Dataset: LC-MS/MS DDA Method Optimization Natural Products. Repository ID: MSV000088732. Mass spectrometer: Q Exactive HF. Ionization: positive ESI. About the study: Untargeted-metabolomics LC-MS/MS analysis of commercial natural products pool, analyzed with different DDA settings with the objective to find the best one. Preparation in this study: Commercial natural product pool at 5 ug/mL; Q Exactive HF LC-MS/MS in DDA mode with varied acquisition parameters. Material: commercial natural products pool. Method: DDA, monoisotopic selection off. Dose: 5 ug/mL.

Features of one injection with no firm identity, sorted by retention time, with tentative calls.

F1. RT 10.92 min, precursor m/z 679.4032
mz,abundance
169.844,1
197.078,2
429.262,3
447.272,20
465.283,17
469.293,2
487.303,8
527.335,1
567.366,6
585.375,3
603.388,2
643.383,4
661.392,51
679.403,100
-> Tentatively Monensin B, COC(C(C)C(=O)O)C(C)C1OC2(CCC(C)(C3CCC(C)(C4OC(C5OC(O)(CO)C(C)CC5C)CC4C)O3)O2)CC(O)C1C or a related isomer (C35H60O11, [M+Na]+). Class: Fatty Acyls. Estimated probability 0.52.
Assigned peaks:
429.262 = C24H38NaO5+
447.272 = C24H40NaO6+
465.283 = C24H42NaO7+
469.293 = C27H42NaO5+
487.303 = C27H44NaO6+
661.392 = C35H58NaO10+ loss of H2O
679.403 = precursor
Possible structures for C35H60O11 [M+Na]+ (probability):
Monensin B, COC(C(C)C(=O)O)C(C)C1OC2(CCC(C)(C3CCC(C)(C4OC(C5OC(O)(CO)C(C)CC5C)CC4C)O3)O2)CC(O)C1C: 0.43
other: 0.57

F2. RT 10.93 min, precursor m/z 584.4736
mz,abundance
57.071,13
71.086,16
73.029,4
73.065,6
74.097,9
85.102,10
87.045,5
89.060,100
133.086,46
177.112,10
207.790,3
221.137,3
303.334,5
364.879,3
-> Tentatively CCCCCCCCCCCCCCOCCOCCOCCOCCOCCOCCOCCOCCO or a related isomer (C30H62O9, [M+NH4]+). Class: Organooxygen compounds. Estimated probability 0.59.
Assigned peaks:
57.071 = C4H9+
71.086 = C5H11+
73.065 = C4H9O+
85.102 = C6H13+
87.045 = C4H7O2+
89.060 = C4H9O2+
133.086 = C6H13O3+
177.112 = C8H17O4+
Possible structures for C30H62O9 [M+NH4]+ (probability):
CCCCCCCCCCCCCCOCCOCCOCCOCCOCCOCCOCCOCCO: 0.59
other: 0.41

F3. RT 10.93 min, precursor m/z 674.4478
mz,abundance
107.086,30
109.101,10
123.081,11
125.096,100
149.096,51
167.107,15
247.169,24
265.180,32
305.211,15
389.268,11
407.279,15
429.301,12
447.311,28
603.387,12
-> Tentatively Monensin B, COC(C(C)C(=O)O)C(C)C1OC2(CCC(C)(C3CCC(C)(C4OC(C5OC(O)(CO)C(C)CC5C)CC4C)O3)O2)CC(O)C1C or a related isomer (C35H60O11, [M+NH4]+). Class: Fatty Acyls. Estimated probability 0.52.
Assigned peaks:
107.086 = C8H11+
109.101 = C8H13+
123.081 = C8H11O+
125.096 = C8H13O+
149.096 = C10H13O+
167.107 = C10H15O2+
247.169 = C16H23O2+
265.180 = C16H25O3+
305.211 = C19H29O3+
407.279 = C24H39O5+
Possible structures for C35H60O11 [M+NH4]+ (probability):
Monensin B, COC(C(C)C(=O)O)C(C)C1OC2(CCC(C)(C3CCC(C)(C4OC(C5OC(O)(CO)C(C)CC5C)CC4C)O3)O2)CC(O)C1C: 0.42
CCC1(C2OC(C3OC(O)(CO)C(C)CC3C)CC2C)CCC(C2(C)CCC3(CC(O)C(C)C(C(C)C(O)C(C)C(=O)O)O3)O2)O1: 0.05
other: 0.53

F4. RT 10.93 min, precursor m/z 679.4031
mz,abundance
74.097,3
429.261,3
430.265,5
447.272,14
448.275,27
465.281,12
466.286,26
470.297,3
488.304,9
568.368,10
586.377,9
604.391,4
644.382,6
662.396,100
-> The ion is C35H60NaO11+. This scan alone may not settle the call.

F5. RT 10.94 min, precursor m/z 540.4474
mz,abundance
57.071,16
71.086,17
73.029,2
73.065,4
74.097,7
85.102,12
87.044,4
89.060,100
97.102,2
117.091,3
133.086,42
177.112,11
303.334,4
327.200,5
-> Tentatively CCCCCCCCCCCCCCOCCOCCOCCOCCOCCOCCOCCO or a related isomer (C28H58O8, [M+NH4]+). Class: Organooxygen compounds. Estimated probability 0.61.
Assigned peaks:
57.071 = C4H9+
71.086 = C5H11+
85.102 = C6H13+
87.044 = C4H7O2+
Possible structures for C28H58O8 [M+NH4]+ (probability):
CCCCCCCCCCCCCCOCCOCCOCCOCCOCCOCCOCCO: 0.61
other: 0.39

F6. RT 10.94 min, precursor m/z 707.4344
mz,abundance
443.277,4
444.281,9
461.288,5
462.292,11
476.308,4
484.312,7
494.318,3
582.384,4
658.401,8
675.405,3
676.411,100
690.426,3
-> The ion is C37H64NaO11+. This scan alone may not settle the call.

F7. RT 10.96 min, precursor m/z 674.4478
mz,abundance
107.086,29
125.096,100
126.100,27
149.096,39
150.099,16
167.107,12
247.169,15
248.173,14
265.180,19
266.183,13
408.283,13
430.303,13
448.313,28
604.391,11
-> Tentatively Monensin B, COC(C(C)C(=O)O)C(C)C1OC2(CCC(C)(C3CCC(C)(C4OC(C5OC(O)(CO)C(C)CC5C)CC4C)O3)O2)CC(O)C1C or a related isomer (C35H60O11, [M+NH4]+). Class: Fatty Acyls. Estimated probability 0.52.
Assigned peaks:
107.086 = C8H11+
125.096 = C8H13O+
149.096 = C10H13O+
167.107 = C10H15O2+
247.169 = C16H23O2+
265.180 = C16H25O3+
Possible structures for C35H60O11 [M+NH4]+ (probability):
Monensin B, COC(C(C)C(=O)O)C(C)C1OC2(CCC(C)(C3CCC(C)(C4OC(C5OC(O)(CO)C(C)CC5C)CC4C)O3)O2)CC(O)C1C: 0.32
CCC1(C2OC(C3OC(O)(CO)C(C)CC3C)CC2C)CCC(C2(C)CCC3(CC(O)C(C)C(C(C)C(O)C(C)C(=O)O)O3)O2)O1: 0.04
other: 0.64

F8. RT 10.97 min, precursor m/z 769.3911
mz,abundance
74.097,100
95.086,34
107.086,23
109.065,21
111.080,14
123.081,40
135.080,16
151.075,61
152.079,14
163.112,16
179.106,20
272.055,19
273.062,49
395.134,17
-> Tentatively CCCNCc1c2c(O)c3c(O)c(C)c4c(c3c1O)C(=O)C(C)(OC=CC(OC)C(C)C(OC(C)=O)C(C)C(O)C(C)C(O)C(C)C=CC=C(C)C(=O)N2)O4 or a related isomer (C41H56N2O12, [M+H]+). Estimated probability 0.52.
Assigned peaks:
74.097 = C4H12N+
95.086 = C7H11+
107.086 = C8H11+
109.065 = C7H9O+
111.080 = C7H11O+
123.081 = C8H11O+
135.080 = C9H11O+
151.075 = C9H11O2+
163.112 = C11H15O+
179.106 = C11H15O2+
395.134 = C19H23O9+
Possible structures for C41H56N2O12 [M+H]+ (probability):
CCN(CC)C(=O)COc1cc2c(O)c3c(O)c(C)c4c(c13)C(=O)C(C)(OC=CC(OC)C(C)C(O)C(C)C(O)C(C)C(O)C(C)C=CC=C(C)C(=O)N2)O4: 0.29
CCCNCc1c2c(O)c3c(O)c(C)c4c(c3c1O)C(=O)C(C)(OC=CC(OC)C(C)C(OC(C)=O)C(C)C(O)C(C)C(O)C(C)C=CC=C(C)C(=O)N2)O4: 0.07
other: 0.64

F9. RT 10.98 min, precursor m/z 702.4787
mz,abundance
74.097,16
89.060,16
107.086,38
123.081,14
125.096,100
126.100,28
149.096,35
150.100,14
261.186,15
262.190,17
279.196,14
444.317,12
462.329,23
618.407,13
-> Tentatively CCC1(C2OC(C3OC(O)(CO)C(C)CC3C)CC2C)CCC(C2(C)CCC3(CC(O)C(C)C(C(C)C(OC)C(C)C(=O)OC)O3)O2)O1 or a related isomer (C37H64O11, [M+NH4]+). Class: Fatty Acyls. Estimated probability 0.51.
Assigned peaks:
107.086 = C8H11+
123.081 = C8H11O+
125.096 = C8H13O+
149.096 = C10H13O+
261.186 = C17H25O2+
279.196 = C17H27O3+
Possible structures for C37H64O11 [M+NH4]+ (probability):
CCC1(C2OC(C3OC(O)(CO)C(C)CC3C)CC2C)CCC(C2(C)CCC3(CC(O)C(C)C(C(C)C(OC)C(C)C(=O)OC)O3)O2)O1: 0.17
CCC1(C2CCC(CC)(C3OC(C4OC(O)(CO)C(C)CC4C)CC3C)O2)CCC2(CC(O)C(C)C(C(C)C(OC)C(C)C(=O)O)O2)O1: 0.07
CCC1(C2OC(C3OC(CO)(OC)C(C)CC3C)CC2C)CCC(C2(C)CCC3(CC(O)C(C)C(C(C)C(OC)C(C)C(=O)O)O3)O2)O1: 0.06
Kijimicin, CCC(O)C1(C)CC(C)C(O)(C2CC(C)C(C3(C)CCC(C4CCC5(O4)OC(C(C)C(OC)C(C)C(=O)O)C(C)C(OC)C5C)O3)O2)O1: 0.05
CCC1(C2OC(C3OC(O)(CO)C(C)CC3C)CC2C)CCC(C2(C)CCC3(CC(O)C(C)C(C(C)C(CCCC(=O)O)OC)O3)O2)O1: 0.04
other: 0.61

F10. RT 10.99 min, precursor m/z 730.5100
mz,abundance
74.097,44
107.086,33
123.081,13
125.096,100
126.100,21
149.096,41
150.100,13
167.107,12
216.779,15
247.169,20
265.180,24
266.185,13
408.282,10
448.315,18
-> Best ion formula, uncertain: C39H72NO11+. Estimated probability 0.87.
Assigned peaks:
107.086 = C8H11+
123.081 = C8H11O+
125.096 = C8H13O+
149.096 = C10H13O+
167.107 = C10H15O2+
247.169 = C16H23O2+
265.180 = C16H25O3+

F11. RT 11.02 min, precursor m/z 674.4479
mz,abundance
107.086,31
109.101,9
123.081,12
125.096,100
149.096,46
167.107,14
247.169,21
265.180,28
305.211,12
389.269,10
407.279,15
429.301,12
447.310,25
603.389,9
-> Tentatively Monensin B, COC(C(C)C(=O)O)C(C)C1OC2(CCC(C)(C3CCC(C)(C4OC(C5OC(O)(CO)C(C)CC5C)CC4C)O3)O2)CC(O)C1C or a related isomer (C35H60O11, [M+NH4]+). Class: Fatty Acyls. Estimated probability 0.52.
Assigned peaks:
107.086 = C8H11+
109.101 = C8H13+
123.081 = C8H11O+
125.096 = C8H13O+
149.096 = C10H13O+
167.107 = C10H15O2+
247.169 = C16H23O2+
265.180 = C16H25O3+
305.211 = C19H29O3+
407.279 = C24H39O5+
603.389 = C35H55O8+ loss of H9NO3
Possible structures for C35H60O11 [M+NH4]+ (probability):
Monensin B, COC(C(C)C(=O)O)C(C)C1OC2(CCC(C)(C3CCC(C)(C4OC(C5OC(O)(CO)C(C)CC5C)CC4C)O3)O2)CC(O)C1C: 0.42
CCC1(C2OC(C3OC(O)(CO)C(C)CC3C)CC2C)CCC(C2(C)CCC3(CC(O)C(C)C(C(C)C(O)C(C)C(=O)O)O3)O2)O1: 0.05
other: 0.53

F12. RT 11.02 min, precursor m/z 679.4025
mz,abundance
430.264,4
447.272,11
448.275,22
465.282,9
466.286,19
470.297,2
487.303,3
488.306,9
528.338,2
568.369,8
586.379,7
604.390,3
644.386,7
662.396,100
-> The ion is C35H60NaO11+. This scan alone may not settle the call.

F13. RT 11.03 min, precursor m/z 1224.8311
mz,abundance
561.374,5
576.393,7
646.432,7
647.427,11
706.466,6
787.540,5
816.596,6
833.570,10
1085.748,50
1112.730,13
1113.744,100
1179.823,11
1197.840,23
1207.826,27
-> Likely formula C62H111N11O12 ([M+Na]+, ion C62H111N11NaO12+). Estimated probability 0.83.
Assigned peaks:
1112.730 = C56H99N9NaO12+
Possible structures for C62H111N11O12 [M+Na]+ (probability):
CC=CCC(C)C(O)C1C(=O)NC(CC)C(=O)N(C)CC(=O)N(C)C(C(C)C)C(=O)NC(C(C)C)C(=O)N(C)C(CC(C)C)C(=O)NC(CC)C(=O)NC(C)C(=O)N(C)C(CC(C)C)C(=O)N(C)C(CC(C)C)C(=O)N(C)C(C(C)C)C(=O)N1C: 0.06
CC=CCC(C)C(O)C1C(=O)NC(CC)C(=O)N(C)CC(=O)N(C)C(C(C)CC)C(=O)NC(C(C)C)C(=O)N(C)C(CC(C)C)C(=O)NC(C)C(=O)NC(C)C(=O)N(C)C(CC(C)C)C(=O)N(C)C(CC(C)C)C(=O)N(C)C(C(C)C)C(=O)N1C: 0.05
CC=CCC(C)C(O)C1C(=O)NC(CC)C(=O)N(C)CC(=O)N(CC)C(C(C)C)C(=O)NC(C(C)C)C(=O)N(C)C(CC(C)C)C(=O)NC(C)C(=O)NC(C)C(=O)N(C)C(CC(C)C)C(=O)N(C)C(CC(C)C)C(=O)N(C)C(C(C)C)C(=O)N1C: 0.05
other: 0.84

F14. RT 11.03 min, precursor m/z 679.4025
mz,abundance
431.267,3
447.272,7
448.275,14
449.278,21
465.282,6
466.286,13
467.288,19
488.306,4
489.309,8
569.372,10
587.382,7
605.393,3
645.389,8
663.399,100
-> Best ion formula, uncertain: C35H60NaO11+. Much of the strong signal is not assigned to this ion.

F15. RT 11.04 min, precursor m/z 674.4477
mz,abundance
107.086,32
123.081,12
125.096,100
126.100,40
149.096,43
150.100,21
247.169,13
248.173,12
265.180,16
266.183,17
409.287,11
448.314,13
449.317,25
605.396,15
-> Tentatively Monensin B, COC(C(C)C(=O)O)C(C)C1OC2(CCC(C)(C3CCC(C)(C4OC(C5OC(O)(CO)C(C)CC5C)CC4C)O3)O2)CC(O)C1C or a related isomer (C35H60O11, [M+NH4]+). Class: Fatty Acyls. Estimated probability 0.52.
Assigned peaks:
107.086 = C8H11+
123.081 = C8H11O+
125.096 = C8H13O+
149.096 = C10H13O+
247.169 = C16H23O2+
265.180 = C16H25O3+
Possible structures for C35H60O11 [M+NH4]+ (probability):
Monensin B, COC(C(C)C(=O)O)C(C)C1OC2(CCC(C)(C3CCC(C)(C4OC(C5OC(O)(CO)C(C)CC5C)CC4C)O3)O2)CC(O)C1C: 0.32
CCC1(C2OC(C3OC(O)(CO)C(C)CC3C)CC2C)CCC(C2(C)CCC3(CC(O)C(C)C(C(C)C(O)C(C)C(=O)O)O3)O2)O1: 0.04
other: 0.64

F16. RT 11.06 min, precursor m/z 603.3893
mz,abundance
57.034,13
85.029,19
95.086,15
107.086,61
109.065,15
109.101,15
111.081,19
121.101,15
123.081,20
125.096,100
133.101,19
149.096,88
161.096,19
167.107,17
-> Best ion formula, uncertain: C35H55O8+. Estimated probability 0.78.
Assigned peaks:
57.034 = C3H5O+
85.029 = C4H5O2+
95.086 = C7H11+
107.086 = C8H11+
109.065 = C7H9O+
109.101 = C8H13+
111.081 = C7H11O+
121.101 = C9H13+
123.081 = C8H11O+
125.096 = C8H13O+
133.101 = C10H13+
149.096 = C10H13O+
161.096 = C11H13O+
167.107 = C10H15O2+

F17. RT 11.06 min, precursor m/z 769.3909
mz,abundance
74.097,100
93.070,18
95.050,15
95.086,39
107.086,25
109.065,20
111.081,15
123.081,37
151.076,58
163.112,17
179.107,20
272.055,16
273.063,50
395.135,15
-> Tentatively CCCNCc1c2c(O)c3c(O)c(C)c4c(c3c1O)C(=O)C(C)(OC=CC(OC)C(C)C(OC(C)=O)C(C)C(O)C(C)C(O)C(C)C=CC=C(C)C(=O)N2)O4 or a related isomer (C41H56N2O12, [M+H]+). Estimated probability 0.52.
Assigned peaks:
74.097 = C4H12N+
93.070 = C7H9+
95.050 = C6H7O+
95.086 = C7H11+
107.086 = C8H11+
109.065 = C7H9O+
111.081 = C7H11O+
123.081 = C8H11O+
151.076 = C9H11O2+
163.112 = C11H15O+
179.107 = C11H15O2+
272.055 = C14H10NO5+
273.063 = C14H11NO5+•
395.135 = C19H23O9+
Possible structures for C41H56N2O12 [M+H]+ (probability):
CCN(CC)C(=O)COc1cc2c(O)c3c(O)c(C)c4c(c13)C(=O)C(C)(OC=CC(OC)C(C)C(O)C(C)C(O)C(C)C(O)C(C)C=CC=C(C)C(=O)N2)O4: 0.29
CCCNCc1c2c(O)c3c(O)c(C)c4c(c3c1O)C(=O)C(C)(OC=CC(OC)C(C)C(OC(C)=O)C(C)C(O)C(C)C(O)C(C)C=CC=C(C)C(=O)N2)O4: 0.07
other: 0.64

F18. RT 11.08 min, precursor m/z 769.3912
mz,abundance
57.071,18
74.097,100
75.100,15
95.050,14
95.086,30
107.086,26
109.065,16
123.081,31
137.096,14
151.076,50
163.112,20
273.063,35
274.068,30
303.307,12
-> Tentatively CCCNCc1c2c(O)c3c(O)c(C)c4c(c3c1O)C(=O)C(C)(OC=CC(OC)C(C)C(OC(C)=O)C(C)C(O)C(C)C(O)C(C)C=CC=C(C)C(=O)N2)O4 or a related isomer (C41H56N2O12, [M+H]+). Estimated probability 0.51.
Assigned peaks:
57.071 = C4H9+
74.097 = C4H12N+
95.050 = C6H7O+
95.086 = C7H11+
107.086 = C8H11+
109.065 = C7H9O+
123.081 = C8H11O+
137.096 = C9H13O+
151.076 = C9H11O2+
163.112 = C11H15O+
273.063 = C14H11NO5+•
Possible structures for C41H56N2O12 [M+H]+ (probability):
CCN(CC)C(=O)COc1cc2c(O)c3c(O)c(C)c4c(c13)C(=O)C(C)(OC=CC(OC)C(C)C(O)C(C)C(O)C(C)C(O)C(C)C=CC=C(C)C(=O)N2)O4: 0.29
CCCNCc1c2c(O)c3c(O)c(C)c4c(c3c1O)C(=O)C(C)(OC=CC(OC)C(C)C(OC(C)=O)C(C)C(O)C(C)C(O)C(C)C=CC=C(C)C(=O)N2)O4: 0.07
other: 0.64

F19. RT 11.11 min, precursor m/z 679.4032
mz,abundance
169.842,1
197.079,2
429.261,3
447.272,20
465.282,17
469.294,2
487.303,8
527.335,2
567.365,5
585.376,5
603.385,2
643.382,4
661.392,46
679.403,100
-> Tentatively Monensin B, COC(C(C)C(=O)O)C(C)C1OC2(CCC(C)(C3CCC(C)(C4OC(C5OC(O)(CO)C(C)CC5C)CC4C)O3)O2)CC(O)C1C or a related isomer (C35H60O11, [M+Na]+). Class: Fatty Acyls. Estimated probability 0.52.
Assigned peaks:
429.261 = C24H38NaO5+
447.272 = C24H40NaO6+
465.282 = C24H42NaO7+
469.294 = C27H42NaO5+
487.303 = C27H44NaO6+
585.376 = C33H54NaO7+ loss of C2H6O4
661.392 = C35H58NaO10+ loss of H2O
679.403 = precursor
Possible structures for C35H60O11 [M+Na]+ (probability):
Monensin B, COC(C(C)C(=O)O)C(C)C1OC2(CCC(C)(C3CCC(C)(C4OC(C5OC(O)(CO)C(C)CC5C)CC4C)O3)O2)CC(O)C1C: 0.43
other: 0.57

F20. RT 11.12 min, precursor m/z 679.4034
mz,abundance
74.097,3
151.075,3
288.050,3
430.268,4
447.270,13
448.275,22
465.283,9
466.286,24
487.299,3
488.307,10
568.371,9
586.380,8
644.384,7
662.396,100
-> The ion is C35H60NaO11+. This scan alone may not settle the call.

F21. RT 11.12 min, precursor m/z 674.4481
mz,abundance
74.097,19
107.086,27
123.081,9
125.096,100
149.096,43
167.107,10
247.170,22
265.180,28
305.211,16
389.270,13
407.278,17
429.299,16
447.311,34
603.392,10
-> Tentatively Monensin B, COC(C(C)C(=O)O)C(C)C1OC2(CCC(C)(C3CCC(C)(C4OC(C5OC(O)(CO)C(C)CC5C)CC4C)O3)O2)CC(O)C1C or a related isomer (C35H60O11, [M+NH4]+). Class: Fatty Acyls. Estimated probability 0.52.
Assigned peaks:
107.086 = C8H11+
123.081 = C8H11O+
125.096 = C8H13O+
149.096 = C10H13O+
167.107 = C10H15O2+
247.170 = C16H23O2+
265.180 = C16H25O3+
305.211 = C19H29O3+
603.392 = C35H55O8+ loss of H9NO3
Possible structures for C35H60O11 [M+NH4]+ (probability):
Monensin B, COC(C(C)C(=O)O)C(C)C1OC2(CCC(C)(C3CCC(C)(C4OC(C5OC(O)(CO)C(C)CC5C)CC4C)O3)O2)CC(O)C1C: 0.42
CCC1(C2OC(C3OC(O)(CO)C(C)CC3C)CC2C)CCC(C2(C)CCC3(CC(O)C(C)C(C(C)C(O)C(C)C(=O)O)O3)O2)O1: 0.05
other: 0.53

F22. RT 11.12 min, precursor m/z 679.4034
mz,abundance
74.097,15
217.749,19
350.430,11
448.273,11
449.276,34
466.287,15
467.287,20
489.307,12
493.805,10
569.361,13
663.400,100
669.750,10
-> The ion is C35H60NaO11+. This scan alone may not settle the call. Much of the strong signal is not assigned to this ion.

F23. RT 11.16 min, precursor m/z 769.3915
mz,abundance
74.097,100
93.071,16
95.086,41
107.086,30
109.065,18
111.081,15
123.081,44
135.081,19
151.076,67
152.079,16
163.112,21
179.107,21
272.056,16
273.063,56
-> Tentatively CCCNCc1c2c(O)c3c(O)c(C)c4c(c3c1O)C(=O)C(C)(OC=CC(OC)C(C)C(OC(C)=O)C(C)C(O)C(C)C(O)C(C)C=CC=C(C)C(=O)N2)O4 or a related isomer (C41H56N2O12, [M+H]+). Estimated probability 0.52.
Assigned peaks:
74.097 = C4H12N+
93.071 = C7H9+
95.086 = C7H11+
107.086 = C8H11+
109.065 = C7H9O+
111.081 = C7H11O+
123.081 = C8H11O+
135.081 = C9H11O+
151.076 = C9H11O2+
163.112 = C11H15O+
179.107 = C11H15O2+
272.056 = C14H10NO5+
273.063 = C14H11NO5+•
Possible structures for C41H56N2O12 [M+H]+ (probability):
CCN(CC)C(=O)COc1cc2c(O)c3c(O)c(C)c4c(c13)C(=O)C(C)(OC=CC(OC)C(C)C(O)C(C)C(O)C(C)C(O)C(C)C=CC=C(C)C(=O)N2)O4: 0.29
CCCNCc1c2c(O)c3c(O)c(C)c4c(c3c1O)C(=O)C(C)(OC=CC(OC)C(C)C(OC(C)=O)C(C)C(O)C(C)C(O)C(C)C=CC=C(C)C(=O)N2)O4: 0.07
other: 0.64

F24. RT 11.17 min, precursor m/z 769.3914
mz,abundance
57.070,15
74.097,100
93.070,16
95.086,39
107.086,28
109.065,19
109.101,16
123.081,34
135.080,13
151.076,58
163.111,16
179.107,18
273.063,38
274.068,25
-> Tentatively CCCNCc1c2c(O)c3c(O)c(C)c4c(c3c1O)C(=O)C(C)(OC=CC(OC)C(C)C(OC(C)=O)C(C)C(O)C(C)C(O)C(C)C=CC=C(C)C(=O)N2)O4 or a related isomer (C41H56N2O12, [M+H]+). Estimated probability 0.51.
Assigned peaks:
57.070 = C4H9+
74.097 = C4H12N+
93.070 = C7H9+
95.086 = C7H11+
107.086 = C8H11+
109.065 = C7H9O+
109.101 = C8H13+
123.081 = C8H11O+
135.080 = C9H11O+
151.076 = C9H11O2+
163.111 = C11H15O+
179.107 = C11H15O2+
273.063 = C14H11NO5+•
Possible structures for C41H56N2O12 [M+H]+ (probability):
CCN(CC)C(=O)COc1cc2c(O)c3c(O)c(C)c4c(c13)C(=O)C(C)(OC=CC(OC)C(C)C(O)C(C)C(O)C(C)C(O)C(C)C=CC=C(C)C(=O)N2)O4: 0.29
CCCNCc1c2c(O)c3c(O)c(C)c4c(c3c1O)C(=O)C(C)(OC=CC(OC)C(C)C(OC(C)=O)C(C)C(O)C(C)C(O)C(C)C=CC=C(C)C(=O)N2)O4: 0.07
other: 0.64

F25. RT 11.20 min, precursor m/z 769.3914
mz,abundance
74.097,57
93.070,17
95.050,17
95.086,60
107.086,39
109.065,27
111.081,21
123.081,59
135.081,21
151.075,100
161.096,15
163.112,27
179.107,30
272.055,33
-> Tentatively CCCNCc1c2c(O)c3c(O)c(C)c4c(c3c1O)C(=O)C(C)(OC=CC(OC)C(C)C(OC(C)=O)C(C)C(O)C(C)C(O)C(C)C=CC=C(C)C(=O)N2)O4 or a related isomer (C41H56N2O12, [M+H]+). Estimated probability 0.52.
Assigned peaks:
74.097 = C4H12N+
93.070 = C7H9+
95.050 = C6H7O+
95.086 = C7H11+
107.086 = C8H11+
109.065 = C7H9O+
111.081 = C7H11O+
123.081 = C8H11O+
135.081 = C9H11O+
151.075 = C9H11O2+
161.096 = C11H13O+
163.112 = C11H15O+
179.107 = C11H15O2+
272.055 = C14H10NO5+
Possible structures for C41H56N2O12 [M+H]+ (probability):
CCN(CC)C(=O)COc1cc2c(O)c3c(O)c(C)c4c(c13)C(=O)C(C)(OC=CC(OC)C(C)C(O)C(C)C(O)C(C)C(O)C(C)C=CC=C(C)C(=O)N2)O4: 0.29
CCCNCc1c2c(O)c3c(O)c(C)c4c(c3c1O)C(=O)C(C)(OC=CC(OC)C(C)C(OC(C)=O)C(C)C(O)C(C)C(O)C(C)C=CC=C(C)C(=O)N2)O4: 0.07
other: 0.64

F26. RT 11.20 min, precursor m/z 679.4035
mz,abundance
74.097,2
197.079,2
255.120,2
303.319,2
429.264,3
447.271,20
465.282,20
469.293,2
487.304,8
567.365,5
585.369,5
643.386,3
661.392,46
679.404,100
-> Tentatively Monensin B, COC(C(C)C(=O)O)C(C)C1OC2(CCC(C)(C3CCC(C)(C4OC(C5OC(O)(CO)C(C)CC5C)CC4C)O3)O2)CC(O)C1C or a related isomer (C35H60O11, [M+Na]+). Class: Fatty Acyls. Estimated probability 0.52.
Assigned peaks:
197.079 = C8H14NaO4+
447.271 = C24H40NaO6+
469.293 = C27H42NaO5+
487.304 = C27H44NaO6+
661.392 = C35H58NaO10+ loss of H2O
679.404 = precursor
Possible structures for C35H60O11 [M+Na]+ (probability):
Monensin B, COC(C(C)C(=O)O)C(C)C1OC2(CCC(C)(C3CCC(C)(C4OC(C5OC(O)(CO)C(C)CC5C)CC4C)O3)O2)CC(O)C1C: 0.43
other: 0.57

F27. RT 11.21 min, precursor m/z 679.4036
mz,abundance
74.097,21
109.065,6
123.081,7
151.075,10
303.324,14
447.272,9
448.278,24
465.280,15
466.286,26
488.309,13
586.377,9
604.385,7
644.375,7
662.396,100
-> The ion is C35H60NaO11+. This scan alone may not settle the call.

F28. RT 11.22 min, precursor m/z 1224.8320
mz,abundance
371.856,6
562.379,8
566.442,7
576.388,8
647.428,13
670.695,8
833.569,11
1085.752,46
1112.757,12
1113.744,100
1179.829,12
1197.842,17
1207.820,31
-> Likely formula C62H111N11O12 ([M+Na]+, ion C62H111N11NaO12+). Estimated probability 0.84.
Possible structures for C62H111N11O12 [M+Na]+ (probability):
CC=CCC(C)C(O)C1C(=O)NC(CC)C(=O)N(C)CC(=O)N(C)C(C(C)C)C(=O)NC(C(C)C)C(=O)N(C)C(CC(C)C)C(=O)NC(CC)C(=O)NC(C)C(=O)N(C)C(CC(C)C)C(=O)N(C)C(CC(C)C)C(=O)N(C)C(C(C)C)C(=O)N1C: 0.06
CC=CCC(C)C(O)C1C(=O)NC(CC)C(=O)N(C)CC(=O)N(C)C(C(C)CC)C(=O)NC(C(C)C)C(=O)N(C)C(CC(C)C)C(=O)NC(C)C(=O)NC(C)C(=O)N(C)C(CC(C)C)C(=O)N(C)C(CC(C)C)C(=O)N(C)C(C(C)C)C(=O)N1C: 0.05
CC=CCC(C)C(O)C1C(=O)NC(CC)C(=O)N(C)CC(=O)N(CC)C(C(C)C)C(=O)NC(C(C)C)C(=O)N(C)C(CC(C)C)C(=O)NC(C)C(=O)NC(C)C(=O)N(C)C(CC(C)C)C(=O)N(C)C(CC(C)C)C(=O)N(C)C(C(C)C)C(=O)N1C: 0.05
other: 0.84

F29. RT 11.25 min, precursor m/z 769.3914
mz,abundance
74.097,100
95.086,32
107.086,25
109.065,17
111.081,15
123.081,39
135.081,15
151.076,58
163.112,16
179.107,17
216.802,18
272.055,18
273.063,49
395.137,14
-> Tentatively CCCNCc1c2c(O)c3c(O)c(C)c4c(c3c1O)C(=O)C(C)(OC=CC(OC)C(C)C(OC(C)=O)C(C)C(O)C(C)C(O)C(C)C=CC=C(C)C(=O)N2)O4 or a related isomer (C41H56N2O12, [M+H]+). Estimated probability 0.52.
Assigned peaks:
74.097 = C4H12N+
95.086 = C7H11+
107.086 = C8H11+
109.065 = C7H9O+
111.081 = C7H11O+
123.081 = C8H11O+
135.081 = C9H11O+
151.076 = C9H11O2+
163.112 = C11H15O+
179.107 = C11H15O2+
272.055 = C14H10NO5+
273.063 = C14H11NO5+•
395.137 = C22H21NO6+•
Possible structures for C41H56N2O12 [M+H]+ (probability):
CCN(CC)C(=O)COc1cc2c(O)c3c(O)c(C)c4c(c13)C(=O)C(C)(OC=CC(OC)C(C)C(O)C(C)C(O)C(C)C(O)C(C)C=CC=C(C)C(=O)N2)O4: 0.29
CCCNCc1c2c(O)c3c(O)c(C)c4c(c3c1O)C(=O)C(C)(OC=CC(OC)C(C)C(OC(C)=O)C(C)C(O)C(C)C(O)C(C)C=CC=C(C)C(=O)N2)O4: 0.07
other: 0.64
